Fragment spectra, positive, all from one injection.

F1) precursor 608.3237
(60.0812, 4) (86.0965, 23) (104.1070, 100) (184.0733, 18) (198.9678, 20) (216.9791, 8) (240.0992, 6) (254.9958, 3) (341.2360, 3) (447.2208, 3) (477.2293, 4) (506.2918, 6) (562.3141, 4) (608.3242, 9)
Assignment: Small ions: 104.1070 C5H14NO+, 86.0965 C5H12N+. No formula scored well. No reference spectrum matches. tR 6.8 min.

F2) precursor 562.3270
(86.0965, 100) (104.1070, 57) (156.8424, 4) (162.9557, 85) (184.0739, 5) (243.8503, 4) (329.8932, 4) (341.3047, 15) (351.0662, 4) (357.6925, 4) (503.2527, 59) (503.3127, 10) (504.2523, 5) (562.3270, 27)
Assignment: Likely the lipid LPC 18:0 (C26H54NO7P, [M+K]+). Confidence 0.76. tR 6.8 min.
Peak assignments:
  562.3270 C26H54KNO7P+ (precursor)
  503.2527 C23H45KO7P+ (C3H9N lost)
  341.3047 C21H41O3+
  162.9557 C2H5KO4P+
  104.1070 C5H14NO+
  86.0965 C5H12N+

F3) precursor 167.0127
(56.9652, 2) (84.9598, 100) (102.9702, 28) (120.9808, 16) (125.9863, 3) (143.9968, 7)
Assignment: Reads as inorganic or metal-containing ion. Confidence 0.80. tR 6.8 min.

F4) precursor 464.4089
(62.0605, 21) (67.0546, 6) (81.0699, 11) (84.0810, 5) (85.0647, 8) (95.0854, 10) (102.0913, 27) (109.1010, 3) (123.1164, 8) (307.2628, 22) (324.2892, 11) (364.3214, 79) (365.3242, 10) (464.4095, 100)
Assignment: Ion C29H54NO3+, likely [M+H]+ of C29H53NO3; structure open. Likely class: Fatty Acyls. Confidence 0.82. tR 6.8 min.
Peak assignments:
  464.4095 C29H54NO3+ (precursor)
  364.3214 C23H42NO2+
  324.2892 C20H38NO2+
  307.2628 C20H35O2+
  123.1164 C9H15+
  102.0913 C5H12NO+
  95.0854 C7H11+
  85.0647 C5H9O+
  84.0810 C5H10N+
  81.0699 C6H9+
  67.0546 C5H7+
  62.0605 C2H8NO+
Ranked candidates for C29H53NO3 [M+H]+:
  CCCCCC=CCC=CCCCCCCCC(=O)OCCN1C(C)(C)CC(O)CC1(C)C (in silico), p=20%
  none of these, p=80%

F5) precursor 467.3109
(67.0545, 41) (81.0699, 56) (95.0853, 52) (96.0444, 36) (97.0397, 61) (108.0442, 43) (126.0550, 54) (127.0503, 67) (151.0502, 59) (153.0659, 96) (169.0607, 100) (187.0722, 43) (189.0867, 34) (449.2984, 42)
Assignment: Ion formula probably C25H43N2O6+. Confidence 0.82. tR 6.8 min.
Peak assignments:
  189.0867 C7H13N2O4+
  187.0722 C7H11N2O4+
  169.0607 C7H9N2O3+
  153.0659 C7H9N2O2+
  151.0502 C7H7N2O2+
  127.0503 C5H7N2O2+
  126.0550 C6H8NO2+
  108.0442 C6H6NO+
  97.0397 C4H5N2O+
  96.0444 C5H6NO+
  95.0853 C7H11+
  81.0699 C6H9+
  67.0545 C5H7+

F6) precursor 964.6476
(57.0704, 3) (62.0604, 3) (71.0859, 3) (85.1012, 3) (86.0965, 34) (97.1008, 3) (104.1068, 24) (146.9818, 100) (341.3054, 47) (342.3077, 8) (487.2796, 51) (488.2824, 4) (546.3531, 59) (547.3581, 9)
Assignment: Ion formula probably C46H97N2O14P2+. What was isolated is the M+1 isotope of that ion. Confidence 0.82. tR 6.8 min.

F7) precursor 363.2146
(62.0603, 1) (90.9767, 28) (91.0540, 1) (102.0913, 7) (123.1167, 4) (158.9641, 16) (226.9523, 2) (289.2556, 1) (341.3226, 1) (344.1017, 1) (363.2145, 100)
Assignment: Small ions: 123.1167 C9H15+, 102.0913 C5H12NO+. No formula scored well. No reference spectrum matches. tR 6.8 min.

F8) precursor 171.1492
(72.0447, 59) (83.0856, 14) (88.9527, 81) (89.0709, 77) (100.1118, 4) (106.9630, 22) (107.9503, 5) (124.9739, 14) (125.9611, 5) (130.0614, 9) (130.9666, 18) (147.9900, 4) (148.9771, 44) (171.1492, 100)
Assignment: Ion C9H19N2O+, likely [M+H]+ of C9H18N2O; structure open. tR 6.9 min.

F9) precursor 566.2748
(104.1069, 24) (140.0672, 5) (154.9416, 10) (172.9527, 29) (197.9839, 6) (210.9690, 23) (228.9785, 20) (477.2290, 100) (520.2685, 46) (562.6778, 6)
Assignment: Neutral losses: CH2O2 to 520.2685. Small ions: 104.1069 C5H14NO+. No formula scored well. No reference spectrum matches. tR 6.9 min.

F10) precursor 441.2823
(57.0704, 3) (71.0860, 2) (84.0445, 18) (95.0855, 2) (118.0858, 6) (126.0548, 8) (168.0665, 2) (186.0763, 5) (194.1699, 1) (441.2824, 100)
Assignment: Ion formula C22H42NaO7+; adduct and structure open. This ion alone may not settle the call. tR 6.9 min.

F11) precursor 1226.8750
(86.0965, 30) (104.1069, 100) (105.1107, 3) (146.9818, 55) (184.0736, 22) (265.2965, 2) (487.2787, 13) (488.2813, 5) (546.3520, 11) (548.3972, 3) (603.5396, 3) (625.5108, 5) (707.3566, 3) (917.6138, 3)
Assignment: Small ions: 104.1069 C5H14NO+, 86.0965 C5H12N+. No formula scored well. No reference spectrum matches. tR 6.9 min.

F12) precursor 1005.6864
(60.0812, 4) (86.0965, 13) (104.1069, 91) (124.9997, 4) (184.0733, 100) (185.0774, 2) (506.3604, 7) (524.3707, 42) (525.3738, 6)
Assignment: Small ions: 104.1069 C5H14NO+, 86.0965 C5H12N+. No formula scored well. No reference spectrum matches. tR 6.9 min.

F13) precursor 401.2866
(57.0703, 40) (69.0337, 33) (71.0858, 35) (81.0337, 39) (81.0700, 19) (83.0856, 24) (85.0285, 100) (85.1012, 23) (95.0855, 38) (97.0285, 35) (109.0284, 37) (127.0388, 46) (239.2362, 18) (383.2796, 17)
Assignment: Ion formula probably C18H37N6O4+. The call may need more than this one scan. Confidence 0.57. tR 6.9 min.
Peak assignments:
  127.0388 C6H7O3+
  109.0284 C6H5O2+
  97.0285 C5H5O2+
  95.0855 C7H11+
  85.1012 C6H13+
  85.0285 C4H5O2+
  83.0856 C6H11+
  81.0700 C6H9+
  81.0337 C5H5O+
  71.0858 C5H11+
  69.0337 C4H5O+
  57.0703 C4H9+

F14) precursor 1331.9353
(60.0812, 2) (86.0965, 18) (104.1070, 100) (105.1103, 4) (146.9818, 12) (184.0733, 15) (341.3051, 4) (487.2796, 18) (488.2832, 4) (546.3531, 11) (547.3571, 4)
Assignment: Small ions: 104.1070 C5H14NO+, 86.0965 C5H12N+. No formula scored well. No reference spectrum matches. tR 6.9 min.

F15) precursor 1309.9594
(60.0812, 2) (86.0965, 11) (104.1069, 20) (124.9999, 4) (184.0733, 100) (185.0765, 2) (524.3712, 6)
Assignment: Small ions: 104.1069 C5H14NO+, 86.0965 C5H12N+. No formula scored well. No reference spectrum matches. tR 6.9 min.

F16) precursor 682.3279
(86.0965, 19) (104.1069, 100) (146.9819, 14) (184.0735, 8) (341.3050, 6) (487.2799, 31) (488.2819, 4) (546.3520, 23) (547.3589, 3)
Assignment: Small ions: 104.1069 C5H14NO+, 86.0965 C5H12N+. No formula scored well. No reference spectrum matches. tR 7.0 min.

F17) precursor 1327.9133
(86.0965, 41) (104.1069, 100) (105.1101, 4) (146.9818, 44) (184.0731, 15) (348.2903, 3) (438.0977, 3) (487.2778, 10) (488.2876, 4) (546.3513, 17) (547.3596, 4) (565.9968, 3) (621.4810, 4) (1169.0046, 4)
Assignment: Small ions: 104.1069 C5H14NO+, 86.0965 C5H12N+. No formula scored well. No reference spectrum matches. tR 7.0 min.

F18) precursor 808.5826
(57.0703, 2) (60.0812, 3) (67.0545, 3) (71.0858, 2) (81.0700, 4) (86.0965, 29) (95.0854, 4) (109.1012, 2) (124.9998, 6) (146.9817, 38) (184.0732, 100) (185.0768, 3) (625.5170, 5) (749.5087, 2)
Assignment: Ion formula probably C44H84NNaO8P+. Confidence 0.52. tR 7.0 min.
Peak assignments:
  146.9817 C2H5NaO4P+
  86.0965 C5H12N+

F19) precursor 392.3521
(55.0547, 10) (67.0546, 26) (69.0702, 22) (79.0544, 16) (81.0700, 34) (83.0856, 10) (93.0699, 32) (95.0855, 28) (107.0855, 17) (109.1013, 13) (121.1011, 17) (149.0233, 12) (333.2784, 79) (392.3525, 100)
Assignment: Likely the lipid FA 20:3 ester of choline (C25H46NO2, [M]+). Confidence 0.74. tR 7.0 min.
Peak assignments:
  392.3525 C25H46NO2+ (precursor)
  333.2784 C22H37O2+ (C3H9N lost)
  121.1011 C9H13+
  109.1013 C8H13+
  107.0855 C8H11+
  95.0855 C7H11+
  93.0699 C7H9+
  83.0856 C6H11+
  81.0700 C6H9+
  79.0544 C6H7+
  69.0702 C5H9+
  67.0546 C5H7+
  55.0547 C4H7+

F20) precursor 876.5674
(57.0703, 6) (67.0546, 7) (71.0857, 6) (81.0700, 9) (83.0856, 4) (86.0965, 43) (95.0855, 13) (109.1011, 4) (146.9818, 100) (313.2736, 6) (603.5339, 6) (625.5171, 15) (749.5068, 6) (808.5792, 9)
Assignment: Small ions: 95.0855 C7H11+, 86.0965 C5H12N+, 81.0700 C6H9+, 71.0857 C5H11+, 67.0546 C5H7+, 57.0703 C4H9+. No formula scored well. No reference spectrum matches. tR 7.0 min.

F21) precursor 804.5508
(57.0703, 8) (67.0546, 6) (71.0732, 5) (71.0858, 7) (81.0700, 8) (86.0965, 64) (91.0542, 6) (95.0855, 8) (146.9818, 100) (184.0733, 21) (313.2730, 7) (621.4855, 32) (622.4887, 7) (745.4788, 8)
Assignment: A weak lead: PC 36:4, C44H80NO8P, [M+Na]+. Confidence 0.59. tR 7.0 min.
Peak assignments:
  745.4788 C41H71NaO8P+ (C3H9N lost)
  313.2730 C19H37O3+
  146.9818 C2H5NaO4P+
  95.0855 C7H11+
  91.0542 C7H7+
  86.0965 C5H12N+
  81.0700 C6H9+
  71.0858 C5H11+
  67.0546 C5H7+
  57.0703 C4H9+

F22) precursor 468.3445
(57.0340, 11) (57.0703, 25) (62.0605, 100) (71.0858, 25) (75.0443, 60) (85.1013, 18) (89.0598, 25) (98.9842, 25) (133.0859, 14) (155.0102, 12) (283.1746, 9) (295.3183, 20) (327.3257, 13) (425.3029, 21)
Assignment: Likely the lipid LPE O-18:0 (C23H50NO6P, [M+H]+). Confidence 0.71. tR 7.0 min.
Peak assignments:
  425.3029 C21H46O6P+ (C2H5N lost)
  327.3257 C21H43O2+
  155.0102 C3H8O5P+
  98.9842 H4O4P+
  85.1013 C6H13+
  75.0443 C3H7O2+
  71.0858 C5H11+
  62.0605 C2H8NO+
  57.0703 C4H9+
  57.0340 C3H5O+

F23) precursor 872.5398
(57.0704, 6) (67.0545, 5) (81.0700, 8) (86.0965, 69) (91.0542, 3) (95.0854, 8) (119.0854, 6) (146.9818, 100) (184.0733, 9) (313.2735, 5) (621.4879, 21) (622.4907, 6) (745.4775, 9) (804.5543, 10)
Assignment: Small ions: 119.0854 C9H11+, 95.0854 C7H11+, 86.0965 C5H12N+, 81.0700 C6H9+, 67.0545 C5H7+, 57.0704 C4H9+. No formula scored well. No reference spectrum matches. tR 7.0 min.

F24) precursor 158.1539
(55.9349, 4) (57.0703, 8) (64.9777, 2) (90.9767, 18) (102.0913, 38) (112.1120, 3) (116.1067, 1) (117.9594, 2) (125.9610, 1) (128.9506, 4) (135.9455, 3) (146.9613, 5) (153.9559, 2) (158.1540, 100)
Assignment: Ion C9H20NO+, likely [M+H]+ of C9H19NO; structure open. Confidence 0.87. tR 7.0 min.
Peak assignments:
  158.1540 C9H20NO+ (precursor)
  112.1120 C7H14N+ (C2H6O lost)
  102.0913 C5H12NO+ (C4H8 lost)
  57.0703 C4H9+
Ranked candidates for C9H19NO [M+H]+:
  3-methyl-N-(2-methylpropyl)butanamide, CC(C)CNC(=O)CC(C)C, p=6%
  N-(2-methylpropyl)pentanamide, CCCCC(=O)NCC(C)C, p=6%
  N,N-dibutylformamide, CCCCN(C=O)CCCC, p=5%
  none of these, p=83%

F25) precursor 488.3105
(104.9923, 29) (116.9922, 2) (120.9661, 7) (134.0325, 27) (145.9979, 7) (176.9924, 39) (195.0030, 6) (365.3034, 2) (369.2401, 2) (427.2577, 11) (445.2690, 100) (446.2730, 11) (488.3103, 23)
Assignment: A weak lead: LPE O-18:1, C23H48NO6P, [M+Na]+. Confidence 0.62. tR 7.1 min.
Peak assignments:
  488.3103 C23H48NNaO6P+ (precursor)
  445.2690 C21H43NaO6P+ (C2H5N lost)
  427.2577 C21H41NaO5P+ (C2H7NO lost)
  195.0030 C3H9NaO6P+
  176.9924 C3H7NaO5P+
  145.9979 C2H6NNaO3P+

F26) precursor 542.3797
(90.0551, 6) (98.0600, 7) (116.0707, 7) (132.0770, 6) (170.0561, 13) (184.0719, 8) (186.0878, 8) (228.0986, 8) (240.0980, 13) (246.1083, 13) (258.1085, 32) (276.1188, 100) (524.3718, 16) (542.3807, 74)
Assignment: Ion C28H52N3O7+, likely [M+H]+ of C28H51N3O7; structure open. Likely class: Carboxylic acids and derivatives. Confidence 0.82. tR 7.1 min.
Peak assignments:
  542.3807 C28H52N3O7+ (precursor)
  276.1188 C10H18N3O6+
  258.1085 C10H16N3O5+
  246.1083 C9H16N3O5+
  240.0980 C10H14N3O4+
  228.0986 C9H14N3O4+
  186.0878 C7H12N3O3+
  184.0719 C7H10N3O3+
  170.0561 C6H8N3O3+
  132.0770 C4H10N3O2+
  116.0707 C5H10NO2+
  98.0600 C5H8NO+
  90.0551 C3H8NO2+

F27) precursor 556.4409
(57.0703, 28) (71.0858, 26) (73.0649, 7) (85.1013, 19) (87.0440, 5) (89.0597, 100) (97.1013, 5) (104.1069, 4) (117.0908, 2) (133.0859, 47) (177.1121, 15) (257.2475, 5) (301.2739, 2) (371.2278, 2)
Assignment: Likely Octaethylene glycol monododecyl ether, CCCCCCCCCCCCOCCOCCOCCOCCOCCOCCOCCOCCO or a close isomer (C28H58O9, [M+NH4]+). Confidence 0.74. tR 7.1 min.
Peak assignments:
  257.2475 C16H33O2+
  177.1121 C8H17O4+
  133.0859 C6H13O3+
  97.1013 C7H13+
  89.0597 C4H9O2+
  87.0440 C4H7O2+
  85.1013 C6H13+
  73.0649 C4H9O+
  71.0858 C5H11+
  57.0703 C4H9+
Ranked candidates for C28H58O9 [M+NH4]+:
  Octaethylene glycol monododecyl ether, CCCCCCCCCCCCOCCOCCOCCOCCOCCOCCOCCOCCO, p=74%
  none of these, p=26%

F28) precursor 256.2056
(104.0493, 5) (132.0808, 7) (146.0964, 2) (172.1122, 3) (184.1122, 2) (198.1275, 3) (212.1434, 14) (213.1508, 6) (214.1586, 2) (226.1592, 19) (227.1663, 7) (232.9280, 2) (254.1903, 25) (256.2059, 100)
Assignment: Ion formula probably C18H26N+. Confidence 0.89. tR 7.1 min.
Peak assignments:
  256.2059 C18H26N+ (precursor)
  227.1663 C16H21N+•
  226.1592 C16H20N+ (C2H6 lost)
  214.1586 C15H20N+ (C3H6 lost)
  213.1508 C15H19N+•
  212.1434 C15H18N+ (C3H8 lost)
  198.1275 C14H16N+ (C4H10 lost)
  184.1122 C13H14N+ (C5H12 lost)
  172.1122 C12H14N+ (C6H12 lost)
  146.0964 C10H12N+
  132.0808 C9H10N+
  104.0493 C7H6N+

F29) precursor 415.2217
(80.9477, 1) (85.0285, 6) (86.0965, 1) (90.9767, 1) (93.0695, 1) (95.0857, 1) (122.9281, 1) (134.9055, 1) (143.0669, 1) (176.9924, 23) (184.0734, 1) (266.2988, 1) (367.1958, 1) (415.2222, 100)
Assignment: Likely CPA(16:0/0:0), CCCCCCCCCCCCCCCC(=O)OCC1COP(=O)(O)O1 or a close isomer (C19H37O6P, [M+Na]+). This scan alone may not settle the call. Confidence 0.71. tR 7.1 min.
Peak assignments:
  415.2222 C19H37NaO6P+ (precursor)
  176.9924 C3H7NaO5P+
  85.0285 C4H5O2+
Ranked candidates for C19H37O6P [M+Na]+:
  CPA(16:0/0:0), CCCCCCCCCCCCCCCC(=O)OCC1COP(=O)(O)O1, p=71%
  none of these, p=29%
